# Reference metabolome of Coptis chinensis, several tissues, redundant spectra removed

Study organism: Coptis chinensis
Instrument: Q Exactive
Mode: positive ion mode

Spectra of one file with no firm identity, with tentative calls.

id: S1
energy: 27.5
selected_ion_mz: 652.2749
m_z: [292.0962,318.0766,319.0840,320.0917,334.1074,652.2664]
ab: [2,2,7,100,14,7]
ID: Ranked ion formulas (unconfirmed): C35H42NO11+, score 0.51. Under C35H42NO11+: assigned ions: 334.1074 C20H16NO4+, 320.0917 C19H14NO4+.

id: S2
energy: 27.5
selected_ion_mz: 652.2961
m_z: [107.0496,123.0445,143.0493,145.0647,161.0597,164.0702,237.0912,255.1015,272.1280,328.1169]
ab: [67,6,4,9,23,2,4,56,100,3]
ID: Ranked ion formulas (unconfirmed): C32H46NO13+, score 0.69. The first would be C32H42O13 as [M+NH4]+. Under C32H46NO13+: main product ions: 272.1280 C16H18NO3+, 255.1015 C16H15O3+, 237.0912 C16H13O2+, 161.0597 C10H9O2+, 145.0647 C10H9O+, 123.0445 C7H7O2+, 107.0496 C7H7O+.

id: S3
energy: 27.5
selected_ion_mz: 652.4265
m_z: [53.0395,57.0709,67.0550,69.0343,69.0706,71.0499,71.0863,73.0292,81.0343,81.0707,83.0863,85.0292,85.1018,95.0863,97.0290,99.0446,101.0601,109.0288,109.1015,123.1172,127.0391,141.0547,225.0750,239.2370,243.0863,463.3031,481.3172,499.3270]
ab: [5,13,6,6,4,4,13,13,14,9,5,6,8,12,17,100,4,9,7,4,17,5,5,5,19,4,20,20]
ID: Tentative composition C32H62NO12+.
Annotated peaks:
243.0863: C11H15O6+
239.2370: C16H31O+
225.0750: C11H13O5+
141.0547: C7H9O3+
127.0391: C6H7O3+
109.1015: C8H13+
109.0288: C6H5O2+
99.0446: C5H7O2+
97.0290: C5H5O2+
95.0863: C7H11+
85.1018: C6H13+
85.0292: C4H5O2+
83.0863: C6H11+
81.0707: C6H9+
81.0343: C5H5O+
73.0292: C3H5O2+
71.0863: C5H11+
71.0499: C4H7O+
69.0706: C5H9+
69.0343: C4H5O+
67.0550: C5H7+
57.0709: C4H9+
53.0395: C4H5+

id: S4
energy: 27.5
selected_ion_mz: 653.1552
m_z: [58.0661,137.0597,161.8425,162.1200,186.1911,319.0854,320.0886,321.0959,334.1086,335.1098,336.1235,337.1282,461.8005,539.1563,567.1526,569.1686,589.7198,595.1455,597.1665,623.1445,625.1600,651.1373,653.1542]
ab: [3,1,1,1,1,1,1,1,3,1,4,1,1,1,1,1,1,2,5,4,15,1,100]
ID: Mass differences fit CO to 625.1600, CH2O to 623.1445.

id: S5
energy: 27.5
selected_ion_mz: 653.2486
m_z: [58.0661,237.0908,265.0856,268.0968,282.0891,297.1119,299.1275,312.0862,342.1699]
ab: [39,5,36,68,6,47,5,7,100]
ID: Ranked ion formulas (unconfirmed): C37H37N2O9+, score 0.14.

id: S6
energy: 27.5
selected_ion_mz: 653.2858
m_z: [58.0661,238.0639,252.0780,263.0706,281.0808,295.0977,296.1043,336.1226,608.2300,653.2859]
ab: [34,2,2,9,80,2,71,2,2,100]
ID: Tentative composition C38H41N2O8+.
Annotated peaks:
653.2859: precursor
296.1043: C18H16O4+•
281.0808: C17H13O4+
263.0706: C17H11O3+
58.0661: C3H8N+

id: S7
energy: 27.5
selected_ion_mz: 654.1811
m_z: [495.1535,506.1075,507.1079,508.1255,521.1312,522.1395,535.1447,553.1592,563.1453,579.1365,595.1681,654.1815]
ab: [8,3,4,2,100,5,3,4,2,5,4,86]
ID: Ranked ion formulas (unconfirmed): C32H32NO14+, score 0.73. Under C32H32NO14+: fragments: 522.1395 C27H24NO10+, 521.1312 C24H25O13+.

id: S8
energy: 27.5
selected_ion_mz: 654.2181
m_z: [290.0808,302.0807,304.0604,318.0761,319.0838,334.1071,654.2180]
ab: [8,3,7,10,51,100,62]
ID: Tentative composition C33H36NO13+.
Annotated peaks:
654.2180: precursor
334.1071: C20H16NO4+
319.0838: C19H13NO4+•
318.0761: C19H12NO4+
304.0604: C18H10NO4+
290.0808: C18H12NO3+

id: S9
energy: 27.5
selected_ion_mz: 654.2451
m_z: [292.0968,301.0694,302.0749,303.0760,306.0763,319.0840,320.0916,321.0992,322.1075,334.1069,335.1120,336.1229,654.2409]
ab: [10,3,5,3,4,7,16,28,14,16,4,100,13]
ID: Ranked ion formulas (unconfirmed): C36H36N3O9+, score 0.13.

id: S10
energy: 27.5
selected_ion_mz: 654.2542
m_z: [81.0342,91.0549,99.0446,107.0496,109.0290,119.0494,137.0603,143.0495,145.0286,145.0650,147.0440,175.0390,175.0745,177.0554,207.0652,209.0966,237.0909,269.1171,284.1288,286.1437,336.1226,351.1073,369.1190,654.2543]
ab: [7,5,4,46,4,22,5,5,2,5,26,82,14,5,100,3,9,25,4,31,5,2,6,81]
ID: Ranked ion formulas (unconfirmed): C34H40NO12+, score 0.37. Low-mass fragments fit 137.0603 C8H9O2+, 107.0496 C7H7O+, 81.0342 C5H5O+.

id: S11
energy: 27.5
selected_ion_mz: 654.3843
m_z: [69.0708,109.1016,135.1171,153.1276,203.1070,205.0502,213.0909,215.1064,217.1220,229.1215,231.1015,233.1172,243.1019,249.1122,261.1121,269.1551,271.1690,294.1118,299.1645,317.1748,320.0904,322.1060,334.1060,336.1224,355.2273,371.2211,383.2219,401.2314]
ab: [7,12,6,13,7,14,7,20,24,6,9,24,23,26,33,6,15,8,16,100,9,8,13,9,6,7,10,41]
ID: Tentative composition C34H56NO11+.
Annotated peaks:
401.2314: C24H33O5+
371.2211: C23H31O4+
355.2273: C23H31O3+
336.1224: C20H18NO4+
334.1060: C17H18O7+•
317.1748: C19H25O4+
299.1645: C19H23O3+
294.1118: C18H16NO3+
271.1690: C18H23O2+
261.1121: C15H17O4+
249.1122: C14H17O4+
243.1019: C15H15O3+
233.1172: C14H17O3+
231.1015: C14H15O3+
229.1215: C15H17O2+
217.1220: C14H17O2+
215.1064: C14H15O2+
213.0909: C14H13O2+
205.0502: C11H9O4+
203.1070: C13H15O2+
153.1276: C10H17O+
135.1171: C10H15+
109.1016: C8H13+
69.0708: C5H9+

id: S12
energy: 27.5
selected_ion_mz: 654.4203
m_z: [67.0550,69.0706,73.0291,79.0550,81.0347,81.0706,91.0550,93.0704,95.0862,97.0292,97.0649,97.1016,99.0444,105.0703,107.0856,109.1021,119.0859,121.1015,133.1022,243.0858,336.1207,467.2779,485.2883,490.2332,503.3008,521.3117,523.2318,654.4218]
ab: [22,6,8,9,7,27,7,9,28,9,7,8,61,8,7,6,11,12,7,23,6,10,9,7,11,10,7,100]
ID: Low-mass fragments fit 121.1015 C9H13+, 119.0859 C9H11+, 107.0856 C8H11+, 105.0703 C8H9+, 99.0444 C5H7O2+, 97.1016 C7H13+, 97.0649 C6H9O+, 95.0862 C7H11+, 93.0704 C7H9+, 91.0550 C7H7+, 73.0291 C3H5O2+.

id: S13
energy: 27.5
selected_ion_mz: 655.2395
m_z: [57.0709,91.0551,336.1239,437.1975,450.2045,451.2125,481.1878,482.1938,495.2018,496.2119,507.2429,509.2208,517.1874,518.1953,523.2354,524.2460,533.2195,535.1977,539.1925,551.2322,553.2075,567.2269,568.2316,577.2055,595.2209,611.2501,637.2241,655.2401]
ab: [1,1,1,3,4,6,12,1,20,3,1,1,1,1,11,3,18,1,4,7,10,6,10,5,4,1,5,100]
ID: Mass differences fit C2H4O2 to 595.2209.

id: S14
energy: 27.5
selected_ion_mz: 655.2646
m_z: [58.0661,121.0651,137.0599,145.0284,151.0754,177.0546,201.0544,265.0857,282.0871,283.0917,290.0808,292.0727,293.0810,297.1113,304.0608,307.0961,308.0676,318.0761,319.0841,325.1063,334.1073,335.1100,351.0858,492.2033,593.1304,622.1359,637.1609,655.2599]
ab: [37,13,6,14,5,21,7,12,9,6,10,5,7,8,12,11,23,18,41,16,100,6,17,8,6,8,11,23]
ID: Tentative composition C37H39N2O9+.
Annotated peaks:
655.2599: precursor
492.2033: C28H30NO7+ loss of C9H9NO2
351.0858: C20H15O6+
334.1073: C20H16NO4+
325.1063: C19H17O5+
319.0841: C19H13NO4+•
318.0761: C19H12NO4+
308.0676: C18H12O5+•
307.0961: C19H15O4+
304.0608: C18H10NO4+
297.1113: C18H17O4+
293.0810: C18H13O4+
290.0808: C18H12NO3+
283.0917: C12H15N2O6+
265.0857: C17H13O3+
201.0544: C12H9O3+
177.0546: C10H9O3+
151.0754: C9H11O2+
145.0284: C9H5O2+
137.0599: C8H9O2+
121.0651: C8H9O+
58.0661: C3H8N+

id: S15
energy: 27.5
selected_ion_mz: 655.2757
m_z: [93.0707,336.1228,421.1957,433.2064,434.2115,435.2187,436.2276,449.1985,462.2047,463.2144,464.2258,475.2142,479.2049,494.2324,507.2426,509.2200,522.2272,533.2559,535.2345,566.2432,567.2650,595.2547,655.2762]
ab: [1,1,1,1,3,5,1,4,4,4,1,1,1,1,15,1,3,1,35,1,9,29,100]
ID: Tentative composition C36H39N4O8+. Class: Tetrapyrroles and derivatives.
Annotated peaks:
655.2762: precursor
595.2547: C34H35N4O6+ loss of C2H4O2
522.2272: C33H32NO5+ loss of C3H7N3O3
507.2426: C33H33NO4+•
449.1985: C28H25N4O2+
434.2115: C30H28NO2+

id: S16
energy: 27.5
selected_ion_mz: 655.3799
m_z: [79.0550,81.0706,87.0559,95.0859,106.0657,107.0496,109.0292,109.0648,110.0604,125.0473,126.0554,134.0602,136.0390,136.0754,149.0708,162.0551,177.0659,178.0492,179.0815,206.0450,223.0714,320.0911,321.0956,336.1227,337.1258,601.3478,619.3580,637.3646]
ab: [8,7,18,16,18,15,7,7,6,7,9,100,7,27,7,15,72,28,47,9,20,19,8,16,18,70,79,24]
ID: Ranked ion formulas (unconfirmed): C33H55N2O11+, score 0.21. Mass differences fit 2 H2O to 619.3580, 3 H2O to 601.3478. Low-mass fragments fit 126.0554 C6H8NO2+, 110.0604 C6H8NO+, 109.0648 C7H9O+, 107.0496 C7H7O+, 106.0657 C7H8N+, 95.0859 C7H11+, 87.0559 C3H7N2O+, 81.0706 C6H9+, 79.0550 C6H7+.

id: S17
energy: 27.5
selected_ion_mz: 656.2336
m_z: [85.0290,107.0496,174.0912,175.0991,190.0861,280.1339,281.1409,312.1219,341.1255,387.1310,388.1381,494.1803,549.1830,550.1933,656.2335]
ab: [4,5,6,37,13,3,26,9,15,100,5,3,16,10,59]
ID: Ranked ion formulas (unconfirmed): C33H38NO13+, score 0.45. Low-mass fragments fit 107.0496 C7H7O+.

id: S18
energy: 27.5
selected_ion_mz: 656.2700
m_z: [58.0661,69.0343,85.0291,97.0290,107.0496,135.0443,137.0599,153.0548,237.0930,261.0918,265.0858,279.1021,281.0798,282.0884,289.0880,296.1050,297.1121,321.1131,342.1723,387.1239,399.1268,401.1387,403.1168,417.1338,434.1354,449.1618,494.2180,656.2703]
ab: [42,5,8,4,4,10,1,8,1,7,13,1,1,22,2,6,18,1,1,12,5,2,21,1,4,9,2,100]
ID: Low-mass fragments fit 153.0548 C8H9O3+, 107.0496 C7H7O+, 97.0290 C5H5O2+, 85.0291 C4H5O2+.

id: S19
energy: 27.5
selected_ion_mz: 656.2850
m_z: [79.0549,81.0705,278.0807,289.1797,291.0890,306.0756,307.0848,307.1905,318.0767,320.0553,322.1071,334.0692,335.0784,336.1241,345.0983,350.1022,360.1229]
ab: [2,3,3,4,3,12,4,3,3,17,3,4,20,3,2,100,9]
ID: Ranked ion formulas (unconfirmed): C38H42NO9+, score 0.51. The first would be C38H41NO9 as [M+H]+. Under C38H42NO9+: fragment formulas: 360.1229 C22H18NO4+, 350.1022 C20H16NO5+, 320.0553 C18H10NO5+, 306.0756 C18H12NO4+, 289.1797 C18H25O3+.
